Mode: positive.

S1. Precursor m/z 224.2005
95.0851 10 C7H11+
105.0332 10
109.1009 15 C8H13+
123.1167 12 C9H15+
133.1010 8
147.1167 6 C11H15+ (loss of C3H11NO)
165.1636 12 C12H21+ (loss of C2H5NO)
189.1637 52 C14H21+ (loss of H2O + NH3)
207.1742 54 C14H23O+ (loss of NH3)
224.2006 100 precursor
Assignment: A weak lead: FA 14:2 amide, C14H25NO, [M+H]+. (p = 0.74). RT 6.6 min.

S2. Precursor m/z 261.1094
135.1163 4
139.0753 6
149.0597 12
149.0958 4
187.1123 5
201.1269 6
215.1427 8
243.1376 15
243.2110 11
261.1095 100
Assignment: Tentative composition C13H18NaO4+. Another ion of the same compound would help confirm this. RT 6.6 min.

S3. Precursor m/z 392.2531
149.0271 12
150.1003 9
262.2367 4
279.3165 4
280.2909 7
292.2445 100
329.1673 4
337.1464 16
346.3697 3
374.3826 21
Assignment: Tentative composition C21H34N3O4+. A better scan would help confirm this. Some main peaks are unassigned, so the spectrum may be mixed. RT 6.7 min.

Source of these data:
Species: Homo sapiens
Acquired on: LTQ Orbitrap Velos
Run details: treatment: MERS-CoV delta4b mutant infection; method: lipidomics, positive mode; time: 18 hours; material: Calu-3 2B4 cells
Data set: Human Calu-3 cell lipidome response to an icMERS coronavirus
